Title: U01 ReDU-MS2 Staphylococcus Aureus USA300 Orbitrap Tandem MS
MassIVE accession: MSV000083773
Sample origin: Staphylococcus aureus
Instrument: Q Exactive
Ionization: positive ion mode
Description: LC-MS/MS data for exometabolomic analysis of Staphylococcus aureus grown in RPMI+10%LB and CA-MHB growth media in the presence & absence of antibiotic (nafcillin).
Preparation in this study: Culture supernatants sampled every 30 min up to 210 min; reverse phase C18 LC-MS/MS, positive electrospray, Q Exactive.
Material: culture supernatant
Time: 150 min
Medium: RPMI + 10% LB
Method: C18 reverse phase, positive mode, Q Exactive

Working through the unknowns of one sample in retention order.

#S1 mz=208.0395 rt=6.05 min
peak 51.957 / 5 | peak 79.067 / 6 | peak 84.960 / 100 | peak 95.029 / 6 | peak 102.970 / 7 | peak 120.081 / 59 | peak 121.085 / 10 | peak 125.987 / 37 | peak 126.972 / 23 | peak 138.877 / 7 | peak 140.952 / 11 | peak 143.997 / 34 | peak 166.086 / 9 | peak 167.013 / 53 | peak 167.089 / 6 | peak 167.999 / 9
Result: Likely calcium adduct ion: CaC7H10N3O2+.

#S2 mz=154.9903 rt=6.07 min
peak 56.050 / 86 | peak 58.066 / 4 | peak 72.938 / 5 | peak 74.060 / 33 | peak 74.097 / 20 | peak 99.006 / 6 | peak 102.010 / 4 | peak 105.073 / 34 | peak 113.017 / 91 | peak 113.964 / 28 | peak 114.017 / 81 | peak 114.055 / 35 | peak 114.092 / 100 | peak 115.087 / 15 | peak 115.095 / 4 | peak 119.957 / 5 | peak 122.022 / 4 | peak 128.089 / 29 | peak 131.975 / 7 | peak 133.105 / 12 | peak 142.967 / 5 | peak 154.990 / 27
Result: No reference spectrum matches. Formula: undetermined.

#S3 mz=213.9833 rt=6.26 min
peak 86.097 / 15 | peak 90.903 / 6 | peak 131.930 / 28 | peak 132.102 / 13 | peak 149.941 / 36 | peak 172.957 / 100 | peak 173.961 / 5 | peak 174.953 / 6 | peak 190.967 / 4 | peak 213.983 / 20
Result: Likely inorganic or metal-containing ion.

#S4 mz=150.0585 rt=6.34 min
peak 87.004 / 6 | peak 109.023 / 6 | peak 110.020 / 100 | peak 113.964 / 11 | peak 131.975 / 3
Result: Tentative composition C5H12NO2S+. This spectrum alone may not be enough to confirm it. Much of the strong signal is not assigned to this ion.

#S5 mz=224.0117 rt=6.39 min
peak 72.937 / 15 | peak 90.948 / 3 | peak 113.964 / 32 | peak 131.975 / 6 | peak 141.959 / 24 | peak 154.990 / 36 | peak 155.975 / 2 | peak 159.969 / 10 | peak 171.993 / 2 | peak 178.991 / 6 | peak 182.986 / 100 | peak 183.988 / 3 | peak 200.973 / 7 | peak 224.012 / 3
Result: Likely inorganic or metal-containing ion.

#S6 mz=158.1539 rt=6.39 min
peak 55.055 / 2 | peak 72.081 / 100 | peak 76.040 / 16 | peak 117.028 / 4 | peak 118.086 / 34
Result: Likely formula C9H19NO ([M+H]+, ion C9H20NO+).
Peaks:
  72.081 = C4H10N+ (C5H10O lost)

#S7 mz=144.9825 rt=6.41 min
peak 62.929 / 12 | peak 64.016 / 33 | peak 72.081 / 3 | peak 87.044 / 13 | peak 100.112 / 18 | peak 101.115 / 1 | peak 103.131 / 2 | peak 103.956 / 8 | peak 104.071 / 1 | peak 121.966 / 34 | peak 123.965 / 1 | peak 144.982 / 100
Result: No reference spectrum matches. Formula: undetermined.

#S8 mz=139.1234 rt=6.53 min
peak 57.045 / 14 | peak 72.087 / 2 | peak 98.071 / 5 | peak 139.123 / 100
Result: Likely formula C8H14N2 ([M+H]+, ion C8H15N2+). A better scan would help confirm this.
Peaks:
  57.045 = C2H5N2+ (C6H10 lost)
  139.123 = precursor

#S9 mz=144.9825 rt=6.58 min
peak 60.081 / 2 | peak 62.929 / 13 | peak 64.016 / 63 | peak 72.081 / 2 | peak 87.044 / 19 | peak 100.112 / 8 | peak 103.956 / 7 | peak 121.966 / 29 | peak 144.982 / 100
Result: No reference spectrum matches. Formula: undetermined.

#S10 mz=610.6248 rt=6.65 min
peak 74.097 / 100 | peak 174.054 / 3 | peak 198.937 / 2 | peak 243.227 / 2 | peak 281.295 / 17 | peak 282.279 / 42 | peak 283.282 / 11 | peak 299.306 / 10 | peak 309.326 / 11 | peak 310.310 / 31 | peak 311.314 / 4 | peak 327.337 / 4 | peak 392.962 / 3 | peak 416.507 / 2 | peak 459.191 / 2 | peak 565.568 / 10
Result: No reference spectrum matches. Candidate ion formulas, none certain: C38H80N3O2+, score 0.56. Top candidate: [M+H]+ of C38H79N3O2. If C38H80N3O2+: assigned ions: 565.568 C36H73N2O2+, 327.337 C20H43N2O+, 310.310 C20H40NO+, 309.326 C20H41N2+, 299.306 C18H39N2O+, 282.279 C18H36NO+, 281.295 C18H37N2+, 74.097 C4H12N+.

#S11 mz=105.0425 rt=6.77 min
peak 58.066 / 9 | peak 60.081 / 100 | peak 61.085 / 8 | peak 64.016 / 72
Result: Tentative composition C4H6N2Na+. A better scan would help confirm this.

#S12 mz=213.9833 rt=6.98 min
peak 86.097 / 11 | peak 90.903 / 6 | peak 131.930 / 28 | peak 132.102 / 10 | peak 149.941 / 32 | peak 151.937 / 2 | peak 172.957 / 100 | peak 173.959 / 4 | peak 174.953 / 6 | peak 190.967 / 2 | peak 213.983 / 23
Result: Likely inorganic or metal-containing ion.

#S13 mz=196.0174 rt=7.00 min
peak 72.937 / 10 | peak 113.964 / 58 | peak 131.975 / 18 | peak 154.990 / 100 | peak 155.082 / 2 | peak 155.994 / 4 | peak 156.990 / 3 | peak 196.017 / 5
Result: Likely inorganic or metal-containing ion.

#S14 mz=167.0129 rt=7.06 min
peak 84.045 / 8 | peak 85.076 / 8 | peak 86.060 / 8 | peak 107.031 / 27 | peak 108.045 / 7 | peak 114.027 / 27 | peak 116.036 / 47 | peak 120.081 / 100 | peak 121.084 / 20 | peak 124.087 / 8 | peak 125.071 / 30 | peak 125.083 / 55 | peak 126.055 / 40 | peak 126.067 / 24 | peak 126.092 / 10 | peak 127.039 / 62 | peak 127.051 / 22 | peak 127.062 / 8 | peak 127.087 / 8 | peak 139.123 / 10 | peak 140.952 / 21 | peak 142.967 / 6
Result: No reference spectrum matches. Formula: undetermined.

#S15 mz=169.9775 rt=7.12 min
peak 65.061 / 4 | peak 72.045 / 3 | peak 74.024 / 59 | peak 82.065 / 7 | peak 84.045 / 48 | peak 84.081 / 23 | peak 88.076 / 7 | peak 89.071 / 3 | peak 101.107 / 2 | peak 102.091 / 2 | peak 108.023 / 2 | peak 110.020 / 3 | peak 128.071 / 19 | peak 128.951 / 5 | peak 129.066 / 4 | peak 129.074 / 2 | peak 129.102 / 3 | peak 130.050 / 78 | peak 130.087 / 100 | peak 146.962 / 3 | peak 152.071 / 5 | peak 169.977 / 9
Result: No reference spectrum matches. Formula: undetermined. Small ions: 74.024 C2H4NO2+.
